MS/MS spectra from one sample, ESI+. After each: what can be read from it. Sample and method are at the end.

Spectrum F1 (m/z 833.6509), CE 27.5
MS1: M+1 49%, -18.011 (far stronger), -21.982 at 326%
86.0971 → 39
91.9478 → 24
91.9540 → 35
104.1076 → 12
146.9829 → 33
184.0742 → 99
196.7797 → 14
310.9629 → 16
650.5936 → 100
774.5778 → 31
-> Ion formula probably C47H91N2NaO6P+. Elutes at 13.9 min.
Annotated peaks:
  86.0971 C5H12N+
  104.1076 C5H14NO+
  146.9829 C2H5NaO4P+
  774.5778 C44H82NNaO6P+ loss of C3H9N

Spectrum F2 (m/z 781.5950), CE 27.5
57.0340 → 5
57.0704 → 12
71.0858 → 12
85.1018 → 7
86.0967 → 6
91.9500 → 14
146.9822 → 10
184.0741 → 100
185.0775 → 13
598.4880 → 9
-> Ion formula probably C45H83NO7P+. The spectrum may be mixed. Elutes at 13.8 min.

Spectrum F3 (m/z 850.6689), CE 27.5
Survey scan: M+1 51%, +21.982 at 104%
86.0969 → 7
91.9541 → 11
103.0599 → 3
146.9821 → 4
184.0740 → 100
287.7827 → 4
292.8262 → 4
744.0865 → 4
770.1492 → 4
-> Probably PC O-42:5, C50H92NO7P, as [M+H]+. This scan alone may not settle the call. Elutes at 13.9 min.
Annotated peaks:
  86.0969 C5H12N+
  184.0740 C5H15NO4P+

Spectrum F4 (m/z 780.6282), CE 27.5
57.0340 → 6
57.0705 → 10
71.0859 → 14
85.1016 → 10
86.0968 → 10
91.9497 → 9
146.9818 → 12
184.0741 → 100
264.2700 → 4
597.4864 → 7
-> Low-mass fragments fit 86.0968 C5H12N+, 85.1016 C6H13+, 71.0859 C5H11+, 57.0705 C4H9+, 57.0340 C3H5O+. No confident formula. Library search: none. The spectrum may be mixed. Elutes at 13.9 min.

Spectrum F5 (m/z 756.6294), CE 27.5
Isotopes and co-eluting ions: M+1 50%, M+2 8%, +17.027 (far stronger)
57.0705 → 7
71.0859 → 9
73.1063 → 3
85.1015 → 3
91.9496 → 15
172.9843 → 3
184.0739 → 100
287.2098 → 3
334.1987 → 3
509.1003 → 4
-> Ion formula probably C44H87NO6P+. Elutes at 14.1 min.
Annotated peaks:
  57.0705 C4H9+
  71.0859 C5H11+
  184.0739 C5H15NO4P+

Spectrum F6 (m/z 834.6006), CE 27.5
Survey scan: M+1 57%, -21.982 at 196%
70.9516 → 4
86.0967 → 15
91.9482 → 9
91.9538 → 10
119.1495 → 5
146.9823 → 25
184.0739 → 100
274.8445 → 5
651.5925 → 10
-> Probably PC 40:6, C48H84NO8P, as [M+H]+. This scan alone may not settle the call. Elutes at 14.0 min.
Annotated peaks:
  86.0967 C5H12N+
  184.0739 C5H15NO4P+
  651.5925 C41H79O5+ loss of C7H6NO3P

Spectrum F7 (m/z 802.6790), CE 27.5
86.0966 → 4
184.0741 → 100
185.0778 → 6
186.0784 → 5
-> A weak lead: SM 40:2;O2, C45H89N2O6P, [M+NH4]+. This ion alone may not settle the call. The spectrum may be mixed. Elutes at 13.9 min.
Annotated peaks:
  184.0741 C5H15NO4P+

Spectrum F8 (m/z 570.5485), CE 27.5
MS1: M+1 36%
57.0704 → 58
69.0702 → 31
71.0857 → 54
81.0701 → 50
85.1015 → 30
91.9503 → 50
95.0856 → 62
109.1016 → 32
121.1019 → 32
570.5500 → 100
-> Low-mass fragments fit 121.1019 C9H13+, 109.1016 C8H13+, 95.0856 C7H11+, 85.1015 C6H13+, 81.0701 C6H9+, 71.0857 C5H11+, 69.0702 C5H9+, 57.0704 C4H9+. Candidate ion formulas, none certain: C35H72NO4+, score 0.45. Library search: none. Elutes at 14.1 min.

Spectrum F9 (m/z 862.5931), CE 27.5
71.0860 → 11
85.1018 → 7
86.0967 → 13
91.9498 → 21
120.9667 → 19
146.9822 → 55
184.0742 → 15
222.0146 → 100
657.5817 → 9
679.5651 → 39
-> Low-mass fragments fit 86.0967 C5H12N+, 85.1018 C6H13+, 71.0860 C5H11+. No confident formula. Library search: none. The spectrum may be mixed. Elutes at 14.2 min.

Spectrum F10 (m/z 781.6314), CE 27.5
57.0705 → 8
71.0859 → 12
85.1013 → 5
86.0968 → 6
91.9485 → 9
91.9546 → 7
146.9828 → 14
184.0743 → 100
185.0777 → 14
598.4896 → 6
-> Low-mass fragments fit 86.0968 C5H12N+, 85.1013 C6H13+, 71.0859 C5H11+, 57.0705 C4H9+. No confident formula. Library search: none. The spectrum may be mixed. Elutes at 13.9 min.

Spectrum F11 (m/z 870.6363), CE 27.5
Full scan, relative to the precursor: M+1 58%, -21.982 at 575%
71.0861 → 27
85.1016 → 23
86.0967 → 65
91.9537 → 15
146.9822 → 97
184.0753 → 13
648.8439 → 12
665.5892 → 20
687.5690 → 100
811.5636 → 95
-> Probably PC O-42:6, C50H90NO7P, as [M+Na]+. This ion alone may not settle the call. Elutes at 14.2 min.
Annotated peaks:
  71.0861 C5H11+
  85.1016 C6H13+
  86.0967 C5H12N+
  146.9822 C2H5NaO4P+
  811.5636 C47H81NaO7P+ loss of C3H9N

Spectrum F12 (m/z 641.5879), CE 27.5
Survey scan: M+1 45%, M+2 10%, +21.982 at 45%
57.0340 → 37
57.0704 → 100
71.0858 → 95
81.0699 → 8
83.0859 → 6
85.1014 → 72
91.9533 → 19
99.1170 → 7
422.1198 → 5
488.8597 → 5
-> Candidate ion formulas, none certain: C43H77O3+, score 0.83. The first would be C43H76O3 as [M+H]+. Under C43H77O3+: fragment formulas: 99.1170 C7H15+, 85.1014 C6H13+, 83.0859 C6H11+, 81.0699 C6H9+, 71.0858 C5H11+, 57.0704 C4H9+, 57.0340 C3H5O+. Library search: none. Elutes at 14.2 min.

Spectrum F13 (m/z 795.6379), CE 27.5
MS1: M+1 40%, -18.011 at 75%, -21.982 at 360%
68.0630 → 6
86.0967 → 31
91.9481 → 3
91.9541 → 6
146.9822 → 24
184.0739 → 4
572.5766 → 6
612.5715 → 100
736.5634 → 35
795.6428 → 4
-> Probably SM 39:1;O2, C44H89N2O6P, as [M+Na]+. Elutes at 14.1 min.
Annotated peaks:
  86.0967 C5H12N+
  146.9822 C2H5NaO4P+
  736.5634 C41H80NNaO6P+ loss of C3H9N
  795.6428 C44H89N2NaO6P+ precursor

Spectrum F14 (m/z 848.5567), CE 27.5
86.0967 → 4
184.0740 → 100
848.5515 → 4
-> Probably PC 38:4, C46H84NO8P, as [M+K]+. This ion alone may not settle the call. The spectrum may be mixed. Elutes at 14.2 min.
Annotated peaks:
  86.0967 C5H12N+
  848.5515 C46H84KNO8P+ precursor

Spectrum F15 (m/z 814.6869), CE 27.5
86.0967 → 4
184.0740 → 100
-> [M+H]+ of SM 42:2;O2, C47H93N2O6P. What was isolated is the M+1 isotope of that ion. The spectrum may be mixed. Elutes at 14.1 min.

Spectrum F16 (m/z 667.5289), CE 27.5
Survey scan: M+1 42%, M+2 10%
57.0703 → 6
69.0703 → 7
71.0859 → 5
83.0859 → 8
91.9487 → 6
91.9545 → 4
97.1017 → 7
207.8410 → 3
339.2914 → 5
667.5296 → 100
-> Ion formula probably C41H72NaO5+. Elutes at 14.1 min.
Annotated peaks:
  57.0703 C4H9+
  69.0703 C5H9+
  71.0859 C5H11+
  83.0859 C6H11+
  97.1017 C7H13+
  339.2914 C21H39O3+
  667.5296 C41H72NaO5+ precursor

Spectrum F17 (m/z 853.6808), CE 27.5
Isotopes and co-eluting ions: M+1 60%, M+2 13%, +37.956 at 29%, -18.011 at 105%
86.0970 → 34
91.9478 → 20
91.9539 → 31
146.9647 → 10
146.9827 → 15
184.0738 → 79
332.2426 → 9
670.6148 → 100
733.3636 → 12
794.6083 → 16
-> Mass differences fit C3H9N to 794.6083. Low-mass fragments fit 86.0970 C5H12N+. No confident formula. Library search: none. Elutes at 13.8 min.

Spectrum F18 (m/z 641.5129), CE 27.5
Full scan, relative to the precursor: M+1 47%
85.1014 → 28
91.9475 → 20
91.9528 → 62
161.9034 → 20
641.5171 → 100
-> Reads as inorganic or metal-containing ion. Elutes at 14.0 min.

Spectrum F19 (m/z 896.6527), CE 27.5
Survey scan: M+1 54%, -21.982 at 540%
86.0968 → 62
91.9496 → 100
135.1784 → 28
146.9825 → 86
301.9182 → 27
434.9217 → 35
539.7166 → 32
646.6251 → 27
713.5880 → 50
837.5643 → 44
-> Ion formula probably C52H92NNaO7P+. This scan alone may not settle the call. Elutes at 14.1 min.

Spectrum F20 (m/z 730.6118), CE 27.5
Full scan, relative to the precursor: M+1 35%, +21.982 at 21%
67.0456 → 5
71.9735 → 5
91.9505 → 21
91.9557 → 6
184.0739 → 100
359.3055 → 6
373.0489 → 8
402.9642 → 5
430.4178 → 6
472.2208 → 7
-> Ion formula probably C42H85NO6P+. This scan alone may not settle the call. Elutes at 13.8 min.
Annotated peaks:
  184.0739 C5H15NO4P+

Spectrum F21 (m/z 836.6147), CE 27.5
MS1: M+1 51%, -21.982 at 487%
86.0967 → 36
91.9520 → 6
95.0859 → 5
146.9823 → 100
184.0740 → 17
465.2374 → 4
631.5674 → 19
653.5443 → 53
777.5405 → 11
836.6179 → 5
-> Ion formula probably C46H88NNaO8P+. Likely class: Glycerophospholipids. Elutes at 13.9 min.
Annotated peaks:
  86.0967 C5H12N+
  95.0859 C7H11+
  146.9823 C2H5NaO4P+
  465.2374 C23H39NaO6P+
  777.5405 C43H79NaO8P+ loss of C3H9N
  836.6179 C46H88NNaO8P+ precursor

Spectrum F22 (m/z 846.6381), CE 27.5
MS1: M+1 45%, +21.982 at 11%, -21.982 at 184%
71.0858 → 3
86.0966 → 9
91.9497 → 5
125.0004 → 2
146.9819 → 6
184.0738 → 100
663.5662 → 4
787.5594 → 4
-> Ion C50H89NO7P+, likely [M+H]+ of C50H88NO7P; structure open. Likely class: Glycerophospholipids. This scan alone may not settle the call. Elutes at 14.1 min.
Annotated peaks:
  86.0966 C5H12N+
  184.0738 C5H15NO4P+

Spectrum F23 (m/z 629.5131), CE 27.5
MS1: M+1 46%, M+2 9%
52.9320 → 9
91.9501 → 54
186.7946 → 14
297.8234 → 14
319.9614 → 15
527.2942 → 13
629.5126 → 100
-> Reads as inorganic or metal-containing ion. Elutes at 14.0 min.

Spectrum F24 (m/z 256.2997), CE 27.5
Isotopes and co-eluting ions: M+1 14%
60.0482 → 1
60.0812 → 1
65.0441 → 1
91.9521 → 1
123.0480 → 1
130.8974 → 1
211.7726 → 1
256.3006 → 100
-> Composition C17H38N+; not identified further. Elutes at 13.8 min.

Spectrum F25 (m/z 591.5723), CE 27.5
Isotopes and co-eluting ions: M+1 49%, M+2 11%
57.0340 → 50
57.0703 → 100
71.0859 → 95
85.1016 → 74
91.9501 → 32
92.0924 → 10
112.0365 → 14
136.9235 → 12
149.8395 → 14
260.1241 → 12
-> Low-mass fragments fit 85.1016 C6H13+, 71.0859 C5H11+, 57.0703 C4H9+, 57.0340 C3H5O+. Candidate ion formulas, none certain: C39H75O3+, score 0.45. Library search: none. Elutes at 14.0 min.

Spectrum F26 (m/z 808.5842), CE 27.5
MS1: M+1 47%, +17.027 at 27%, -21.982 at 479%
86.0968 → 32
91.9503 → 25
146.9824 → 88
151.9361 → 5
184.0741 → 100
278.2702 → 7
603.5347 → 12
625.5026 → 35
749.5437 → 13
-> Ion formula probably C44H84NNaO8P+. Likely class: Glycerophospholipids. This scan alone may not settle the call. Elutes at 13.9 min.
Annotated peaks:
  86.0968 C5H12N+
  146.9824 C2H5NaO4P+
  749.5437 C42H79NaO7P+ loss of C2H5NO

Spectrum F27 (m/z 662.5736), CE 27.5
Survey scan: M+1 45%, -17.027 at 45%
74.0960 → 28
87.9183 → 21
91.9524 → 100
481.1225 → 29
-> Ion formula probably C41H76NO5+. This scan alone may not settle the call. Much of the strong signal is not assigned to this ion. Elutes at 14.0 min.

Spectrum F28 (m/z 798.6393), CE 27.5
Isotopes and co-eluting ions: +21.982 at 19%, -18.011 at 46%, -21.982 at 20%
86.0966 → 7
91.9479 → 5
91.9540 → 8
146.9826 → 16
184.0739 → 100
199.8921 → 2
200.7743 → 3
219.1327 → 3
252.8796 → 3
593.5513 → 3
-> Ion C46H89NO7P+, likely [M+H]+ of C46H88NO7P; structure open. Likely class: Glycerophospholipids. This scan alone may not settle the call. Elutes at 14.2 min.
Annotated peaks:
  86.0966 C5H12N+
  184.0739 C5H15NO4P+

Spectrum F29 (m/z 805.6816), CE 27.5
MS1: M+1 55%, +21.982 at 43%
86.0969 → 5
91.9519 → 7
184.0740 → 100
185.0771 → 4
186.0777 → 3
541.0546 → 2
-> Ion formula probably C45H94N2O7P+. Elutes at 14.1 min.
Annotated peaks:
  86.0969 C5H12N+
  184.0740 C5H15NO4P+

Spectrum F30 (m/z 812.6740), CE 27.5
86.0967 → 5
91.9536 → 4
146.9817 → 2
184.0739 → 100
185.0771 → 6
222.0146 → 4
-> Probably SM 42:3;O2, C47H91N2O6P, as [M+H]+. What was isolated is the M+1 isotope of that ion. The spectrum may be mixed. Elutes at 14.0 min.

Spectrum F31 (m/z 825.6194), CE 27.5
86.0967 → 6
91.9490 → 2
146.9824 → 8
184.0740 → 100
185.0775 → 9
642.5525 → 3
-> Ion formula probably C47H87NO8P+. The spectrum may be mixed. Elutes at 14.1 min.

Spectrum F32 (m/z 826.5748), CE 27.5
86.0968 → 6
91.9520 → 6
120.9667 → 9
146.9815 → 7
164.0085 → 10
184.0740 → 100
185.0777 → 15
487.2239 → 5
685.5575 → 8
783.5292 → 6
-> Ion formula probably C47H82NNaO7P+. Likely class: Glycerophospholipids. This ion alone may not settle the call. The spectrum may be mixed. Elutes at 14.1 min.
Annotated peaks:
  86.0968 C5H12N+
  146.9815 C2H5NaO4P+
  164.0085 C2H8NNaO4P+
  487.2239 C25H37NaO6P+
  783.5292 C45H77NaO7P+ loss of C2H5N

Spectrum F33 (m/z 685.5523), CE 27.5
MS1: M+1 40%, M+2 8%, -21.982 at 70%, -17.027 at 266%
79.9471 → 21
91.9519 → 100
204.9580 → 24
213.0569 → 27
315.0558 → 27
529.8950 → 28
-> Reads as inorganic or metal-containing ion. Elutes at 14.1 min.

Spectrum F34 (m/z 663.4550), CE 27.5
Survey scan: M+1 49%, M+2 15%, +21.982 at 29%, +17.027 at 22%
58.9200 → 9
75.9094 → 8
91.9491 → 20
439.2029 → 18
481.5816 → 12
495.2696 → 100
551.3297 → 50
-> [M+H]+ of C42H63O4P; probably Tris(2,4-di-tert-butylphenyl)phosphate, CC(C)(C)c1ccc(OP(=O)(Oc2ccc(C(C)(C)C)cc2C(C)(C)C)Oc2ccc(C(C)(C)C)cc2C(C)(C)C)c(C(C)(C)C)c1 or a near isomer. Elutes at 13.9 min.
Structure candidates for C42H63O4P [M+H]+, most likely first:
  0.38 Tris(2,4-di-tert-butylphenyl)phosphate, CC(C)(C)c1ccc(OP(=O)(Oc2ccc(C(C)(C)C)cc2C(C)(C)C)Oc2ccc(C(C)(C)C)cc2C(C)(C)C)c(C(C)(C)C)c1
  0.04 tris(3,5-ditert-butylphenyl) phosphate, CC(C)(C)c1cc(OP(=O)(Oc2cc(C(C)(C)C)cc(C(C)(C)C)c2)Oc2cc(C(C)(C)C)cc(C(C)(C)C)c2)cc(C(C)(C)C)c1
  0.58 not listed
Annotated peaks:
  439.2029 C26H32O4P+
  495.2696 C30H40O4P+ loss of C12H24
  551.3297 C34H48O4P+ loss of C8H16

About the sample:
Source: Mus musculus
MS platform: Thermo Q Exactive Orbitrap
Sample: medium: control diet; material: blood plasma; treatment: dimethyl fumarate; diet: ctrl
Project: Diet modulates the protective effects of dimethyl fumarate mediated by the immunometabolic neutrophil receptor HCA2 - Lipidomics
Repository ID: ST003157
